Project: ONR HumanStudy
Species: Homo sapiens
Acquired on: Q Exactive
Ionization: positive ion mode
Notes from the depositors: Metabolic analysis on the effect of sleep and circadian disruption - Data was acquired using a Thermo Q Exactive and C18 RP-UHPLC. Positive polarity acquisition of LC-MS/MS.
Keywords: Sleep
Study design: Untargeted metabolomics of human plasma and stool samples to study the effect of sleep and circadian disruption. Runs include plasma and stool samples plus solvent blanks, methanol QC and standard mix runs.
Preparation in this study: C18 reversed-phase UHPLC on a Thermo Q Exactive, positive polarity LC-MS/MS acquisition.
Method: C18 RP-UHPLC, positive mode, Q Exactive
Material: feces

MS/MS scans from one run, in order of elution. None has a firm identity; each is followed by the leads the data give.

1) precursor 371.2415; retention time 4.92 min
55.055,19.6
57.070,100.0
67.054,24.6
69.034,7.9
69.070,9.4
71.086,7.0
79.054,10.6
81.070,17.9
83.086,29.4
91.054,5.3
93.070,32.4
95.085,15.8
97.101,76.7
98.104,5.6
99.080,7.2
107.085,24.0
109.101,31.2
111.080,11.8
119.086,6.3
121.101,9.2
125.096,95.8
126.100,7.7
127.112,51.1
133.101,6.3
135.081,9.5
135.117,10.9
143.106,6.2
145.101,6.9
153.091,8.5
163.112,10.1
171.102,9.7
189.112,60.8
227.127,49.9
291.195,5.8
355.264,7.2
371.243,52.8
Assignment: Tentative composition C20H35O6+.
Assigned peaks: 55.055 C4H7+; 57.070 C4H9+; 67.054 C5H7+; 69.034 C4H5O+; 69.070 C5H9+; 71.086 C5H11+; 79.054 C6H7+; 81.070 C6H9+; 83.086 C6H11+; 91.054 C7H7+; 93.070 C7H9+; 95.085 C7H11+; 97.101 C7H13+; 99.080 C6H11O+; 107.085 C8H11+; 109.101 C8H13+; 111.080 C7H11O+; 119.086 C9H11+; 127.112 C8H15O+; 133.101 C10H13+; 135.117 C10H15+; 143.106 C8H15O2+; 145.101 C11H13+; 153.091 C9H13O2+; 163.112 C11H15O+; 171.102 C9H15O3+; 189.112 C9H17O4+; 227.127 C12H19O4+; 291.195 C18H27O3+ (loss of C2H8O3); 371.243 C20H35O6+ precursor

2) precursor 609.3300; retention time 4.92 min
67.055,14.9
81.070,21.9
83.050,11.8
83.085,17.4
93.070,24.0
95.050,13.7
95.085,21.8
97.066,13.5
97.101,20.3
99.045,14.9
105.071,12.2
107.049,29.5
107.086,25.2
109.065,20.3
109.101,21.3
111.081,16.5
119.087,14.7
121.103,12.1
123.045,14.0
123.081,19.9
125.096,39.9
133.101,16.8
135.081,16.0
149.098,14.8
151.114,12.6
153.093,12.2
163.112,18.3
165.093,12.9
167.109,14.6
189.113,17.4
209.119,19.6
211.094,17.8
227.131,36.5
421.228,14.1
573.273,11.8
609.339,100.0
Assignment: By mass alone: 133.101 C10H13+, 109.101 C8H13+, 107.086 C8H11+, 105.071 C8H9+, 99.045 C5H7O2+, 97.101 C7H13+, 97.066 C6H9O+, 95.085 C7H11+, 93.070 C7H9+, 83.085 C6H11+, 81.070 C6H9+, 67.055 C5H7+. No formula scored well. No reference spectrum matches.

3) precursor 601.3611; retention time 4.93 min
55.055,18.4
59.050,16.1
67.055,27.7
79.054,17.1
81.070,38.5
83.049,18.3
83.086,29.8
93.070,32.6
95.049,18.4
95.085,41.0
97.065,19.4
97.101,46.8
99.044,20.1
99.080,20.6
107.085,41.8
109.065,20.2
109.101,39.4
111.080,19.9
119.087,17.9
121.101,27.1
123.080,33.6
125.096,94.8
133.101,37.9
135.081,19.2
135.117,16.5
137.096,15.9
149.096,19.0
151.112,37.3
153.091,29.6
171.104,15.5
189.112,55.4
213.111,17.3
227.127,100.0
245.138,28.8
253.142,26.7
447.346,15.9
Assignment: Tentative composition C31H53O11+. This ion alone may not settle the call.
Assigned peaks: 55.055 C4H7+; 59.050 C3H7O+; 67.055 C5H7+; 79.054 C6H7+; 81.070 C6H9+; 83.049 C5H7O+; 83.086 C6H11+; 93.070 C7H9+; 95.049 C6H7O+; 95.085 C7H11+; 97.065 C6H9O+; 97.101 C7H13+; 99.044 C5H7O2+; 99.080 C6H11O+; 107.085 C8H11+; 109.065 C7H9O+; 109.101 C8H13+; 111.080 C7H11O+; 119.087 C9H11+; 133.101 C10H13+; 135.117 C10H15+; 137.096 C9H13O+; 151.112 C10H15O+; 153.091 C9H13O2+; 189.112 C9H17O4+; 213.111 C11H17O4+; 227.127 C12H19O4+; 245.138 C12H21O5+; 253.142 C14H21O4+; 447.346 C28H47O4+

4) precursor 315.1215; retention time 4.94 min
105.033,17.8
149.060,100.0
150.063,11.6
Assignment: Likely Diethylene glycol dibenzoate, O=C(OCCOCCOC(=O)c1ccccc1)c1ccccc1 (C18H18O5, [M+H]+).
Candidates for C18H18O5 [M+H]+, with the chance of each: 0.84 Diethylene glycol dibenzoate, O=C(OCCOCCOC(=O)c1ccccc1)c1ccccc1; 0.16 none of these
Assigned peaks: 105.033 C7H5O+ benzoyl; 149.060 C9H9O2+ (*CCOC(=O)c1ccccc1)

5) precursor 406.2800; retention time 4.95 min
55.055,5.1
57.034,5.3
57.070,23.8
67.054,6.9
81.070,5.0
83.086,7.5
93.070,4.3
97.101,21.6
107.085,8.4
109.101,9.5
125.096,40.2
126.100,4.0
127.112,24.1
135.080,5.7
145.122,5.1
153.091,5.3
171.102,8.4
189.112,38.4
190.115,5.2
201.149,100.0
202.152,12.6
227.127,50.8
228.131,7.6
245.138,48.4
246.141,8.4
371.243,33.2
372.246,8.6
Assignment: Tentative composition C20H40NO7+.
Assigned peaks: 55.055 C4H7+; 57.034 C3H5O+; 57.070 C4H9+; 67.054 C5H7+; 81.070 C6H9+; 83.086 C6H11+; 93.070 C7H9+; 97.101 C7H13+; 107.085 C8H11+; 109.101 C8H13+; 127.112 C8H15O+; 145.122 C8H17O2+; 153.091 C9H13O2+; 171.102 C9H15O3+; 189.112 C9H17O4+; 201.149 C11H21O3+; 245.138 C12H21O5+; 371.243 C20H35O6+ (loss of H2O + NH3)

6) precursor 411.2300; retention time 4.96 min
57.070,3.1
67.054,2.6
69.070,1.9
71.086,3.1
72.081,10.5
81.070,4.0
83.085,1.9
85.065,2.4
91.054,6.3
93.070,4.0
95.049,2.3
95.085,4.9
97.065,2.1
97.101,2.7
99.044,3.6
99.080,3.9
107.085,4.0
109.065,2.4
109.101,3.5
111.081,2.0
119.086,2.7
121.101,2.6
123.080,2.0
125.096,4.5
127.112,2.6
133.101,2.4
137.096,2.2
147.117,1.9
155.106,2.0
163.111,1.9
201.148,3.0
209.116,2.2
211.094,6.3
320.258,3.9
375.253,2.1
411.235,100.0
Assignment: Tentative composition C20H36NaO7+.
Assigned peaks: 57.070 C4H9+; 67.054 C5H7+; 69.070 C5H9+; 71.086 C5H11+; 81.070 C6H9+; 83.085 C6H11+; 85.065 C5H9O+; 91.054 C7H7+; 93.070 C7H9+; 95.049 C6H7O+; 95.085 C7H11+; 97.065 C6H9O+; 97.101 C7H13+; 99.044 C5H7O2+; 99.080 C6H11O+; 107.085 C8H11+; 109.065 C7H9O+; 109.101 C8H13+; 111.081 C7H11O+; 119.086 C9H11+; 127.112 C8H15O+; 133.101 C10H13+; 137.096 C9H13O+; 147.117 C11H15+; 155.106 C9H15O2+; 163.111 C11H15O+; 201.148 C11H21O3+; 211.094 C9H16NaO4+; 411.235 C20H36NaO7+ precursor

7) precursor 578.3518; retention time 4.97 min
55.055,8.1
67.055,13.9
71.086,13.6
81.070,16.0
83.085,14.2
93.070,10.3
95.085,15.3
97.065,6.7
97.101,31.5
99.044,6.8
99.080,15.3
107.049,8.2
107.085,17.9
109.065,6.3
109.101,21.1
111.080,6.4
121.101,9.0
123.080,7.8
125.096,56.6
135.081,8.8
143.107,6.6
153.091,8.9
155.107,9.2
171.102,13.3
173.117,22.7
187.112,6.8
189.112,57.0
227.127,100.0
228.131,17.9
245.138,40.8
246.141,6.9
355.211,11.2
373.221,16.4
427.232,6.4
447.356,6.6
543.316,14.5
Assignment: Tentative composition C28H52NO11+.
Assigned peaks: 55.055 C4H7+; 67.055 C5H7+; 71.086 C5H11+; 81.070 C6H9+; 83.085 C6H11+; 93.070 C7H9+; 95.085 C7H11+; 97.065 C6H9O+; 97.101 C7H13+; 99.044 C5H7O2+; 99.080 C6H11O+; 107.049 C7H7O+; 107.085 C8H11+; 109.065 C7H9O+; 109.101 C8H13+; 111.080 C7H11O+; 143.107 C8H15O2+; 153.091 C9H13O2+; 155.107 C9H15O2+; 171.102 C9H15O3+; 173.117 C9H17O3+; 187.112 C13H15O+; 189.112 C9H17O4+; 227.127 C12H19O4+; 245.138 C12H21O5+; 355.211 C19H31O6+; 373.221 C19H33O7+; 543.316 C28H47O10+ (loss of H2O + NH3)

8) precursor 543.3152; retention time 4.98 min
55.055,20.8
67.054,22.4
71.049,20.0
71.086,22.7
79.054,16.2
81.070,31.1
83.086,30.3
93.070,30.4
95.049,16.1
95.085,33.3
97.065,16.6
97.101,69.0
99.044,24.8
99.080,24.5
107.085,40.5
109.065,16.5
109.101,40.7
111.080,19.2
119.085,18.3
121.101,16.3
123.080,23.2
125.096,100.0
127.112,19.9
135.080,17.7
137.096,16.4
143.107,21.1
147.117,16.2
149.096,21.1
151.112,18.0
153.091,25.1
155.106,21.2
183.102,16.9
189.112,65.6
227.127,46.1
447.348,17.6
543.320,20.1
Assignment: By mass alone: 147.117 C11H15+, 119.085 C9H11+, 109.101 C8H13+, 107.085 C8H11+, 97.101 C7H13+, 95.085 C7H11+, 93.070 C7H9+, 83.086 C6H11+, 81.070 C6H9+, 79.054 C6H7+, 71.086 C5H11+, 67.054 C5H7+, 55.055 C4H7+. Ranked ion formulas (unconfirmed): C28H47O10+, score 0.20. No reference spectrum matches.
